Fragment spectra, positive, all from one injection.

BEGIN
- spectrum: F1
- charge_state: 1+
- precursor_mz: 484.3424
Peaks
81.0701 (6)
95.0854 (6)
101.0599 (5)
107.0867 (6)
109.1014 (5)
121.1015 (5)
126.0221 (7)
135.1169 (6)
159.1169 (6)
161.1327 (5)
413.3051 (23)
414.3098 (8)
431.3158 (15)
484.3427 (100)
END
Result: Tentative composition C30H46NO4+. This ion alone may not settle the call. Retention time: 266 s.
Peaks:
81.0701 C6H9+
95.0854 C7H11+
101.0599 C5H9O2+
109.1014 C8H13+
121.1015 C9H13+
135.1169 C10H15+
159.1169 C12H15+
161.1327 C12H17+
413.3051 C27H41O3+ (loss of C3H5NO)
431.3158 C27H43O4+ (loss of C3H3N)
484.3427 C30H46NO4+ (precursor)

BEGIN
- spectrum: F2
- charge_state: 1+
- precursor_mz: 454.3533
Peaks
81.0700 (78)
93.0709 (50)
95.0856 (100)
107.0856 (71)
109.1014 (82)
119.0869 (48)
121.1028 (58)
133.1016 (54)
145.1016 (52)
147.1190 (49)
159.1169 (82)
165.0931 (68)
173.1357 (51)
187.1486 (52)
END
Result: Tentative composition C26H48NO5+. A better scan would help confirm this. Retention time: 266 s.

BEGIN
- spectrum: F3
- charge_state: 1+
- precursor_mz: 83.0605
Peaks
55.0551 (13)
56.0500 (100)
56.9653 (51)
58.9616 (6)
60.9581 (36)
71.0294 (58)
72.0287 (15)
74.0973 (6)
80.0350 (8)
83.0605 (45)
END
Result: The ion is C4H7N2+. A better scan would help confirm this. Much of the strong signal is not assigned to this ion. Retention time: 267 s.

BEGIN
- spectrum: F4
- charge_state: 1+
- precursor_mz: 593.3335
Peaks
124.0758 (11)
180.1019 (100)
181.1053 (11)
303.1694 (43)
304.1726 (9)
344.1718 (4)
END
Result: [M+H]+ of C33H44N4O6; best candidate, uncertain: Urobilinogen, CCC1=C(C)C(Cc2[nH]c(Cc3[nH]c(CC4NC(=O)C(C)=C4CC)c(C)c3CCC(=O)O)c(CCC(=O)O)c2C)NC1=O. Class: Tetrapyrroles and derivatives. Retention time: 268 s.
Chance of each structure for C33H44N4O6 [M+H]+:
Urobilinogen, CCC1=C(C)C(Cc2[nH]c(Cc3[nH]c(CC4NC(=O)C(C)=C4CC)c(C)c3CCC(=O)O)c(CCC(=O)O)c2C)NC1=O (0.65)
CCC1=C(C)C(Cc2[nH]c(Cc3[nH]c(CC4NC(=O)C(CC)=C4C)c(C)c3CCC(=O)O)c(CCC(=O)O)c2C)NC1=O (0.06)
something else (0.29)
Peaks:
124.0758 C7H10NO+
180.1019 C10H14NO2+
303.1694 C17H23N2O3+

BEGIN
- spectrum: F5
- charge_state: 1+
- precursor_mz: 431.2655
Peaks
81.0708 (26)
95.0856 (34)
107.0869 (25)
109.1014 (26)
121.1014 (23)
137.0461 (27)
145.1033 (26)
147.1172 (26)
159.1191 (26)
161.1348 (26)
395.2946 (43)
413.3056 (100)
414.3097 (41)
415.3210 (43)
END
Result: Fragments with one fitting formula: 147.1172 C11H15+, 121.1014 C9H13+, 109.1014 C8H13+, 95.0856 C7H11+, 81.0708 C6H9+. Retention time: 269 s.

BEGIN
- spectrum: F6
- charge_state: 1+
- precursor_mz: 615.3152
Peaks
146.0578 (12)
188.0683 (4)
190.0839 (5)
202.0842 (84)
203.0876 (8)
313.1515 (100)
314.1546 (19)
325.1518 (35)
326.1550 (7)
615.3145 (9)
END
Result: Likely Urobilinogen, CCC1=C(C)C(Cc2[nH]c(Cc3[nH]c(CC4NC(=O)C(C)=C4CC)c(C)c3CCC(=O)O)c(CCC(=O)O)c2C)NC1=O (C33H44N4O6, [M+Na]+). Class: Tetrapyrroles and derivatives. Retention time: 269 s.
Chance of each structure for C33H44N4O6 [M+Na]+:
Urobilinogen, CCC1=C(C)C(Cc2[nH]c(Cc3[nH]c(CC4NC(=O)C(C)=C4CC)c(C)c3CCC(=O)O)c(CCC(=O)O)c2C)NC1=O (0.73)
CCC1=C(C)C(Cc2[nH]c(Cc3[nH]c(CC4NC(=O)C(CC)=C4C)c(C)c3CCC(=O)O)c(CCC(=O)O)c2C)NC1=O (0.08)
something else (0.19)
Peaks:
146.0578 C7H9NNaO+
188.0683 C9H11NNaO2+
190.0839 C9H13NNaO2+
202.0842 C10H13NNaO2+
615.3145 C33H44N4NaO6+ (precursor)

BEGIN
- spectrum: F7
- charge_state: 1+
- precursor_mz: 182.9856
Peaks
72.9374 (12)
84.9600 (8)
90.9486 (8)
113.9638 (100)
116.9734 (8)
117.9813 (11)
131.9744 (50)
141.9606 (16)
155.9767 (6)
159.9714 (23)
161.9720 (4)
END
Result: Reads as inorganic or metal-containing ion. Retention time: 270 s.

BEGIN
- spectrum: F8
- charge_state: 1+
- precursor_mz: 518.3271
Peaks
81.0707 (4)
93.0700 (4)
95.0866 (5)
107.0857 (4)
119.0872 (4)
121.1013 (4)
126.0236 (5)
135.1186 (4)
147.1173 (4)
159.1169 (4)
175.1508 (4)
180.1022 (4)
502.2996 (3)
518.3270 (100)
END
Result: Fragments with one fitting formula: 159.1169 C12H15+, 147.1173 C11H15+, 121.1013 C9H13+, 107.0857 C8H11+, 95.0866 C7H11+, 93.0700 C7H9+, 81.0707 C6H9+. Retention time: 271 s.

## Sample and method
Organism or sample type: Mus musculus
Instrument: Q-Exactive
Preparation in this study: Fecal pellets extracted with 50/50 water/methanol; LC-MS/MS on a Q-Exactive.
Sample metadata: medium: high-fat diet; dose: 6 weeks; treatment: intermittent hypoxia (IHH); material: feces; setting: In chamber; time: collection 7; latitude and longitude as deposited: 32.84 N, 117.26 W; genotype: LDLR knockout; cage: 5; extract: 50/50 water/methanol
Project: Mouse Fecal Metabolites
Keywords: Mouse, Fecal, Feces
Accession: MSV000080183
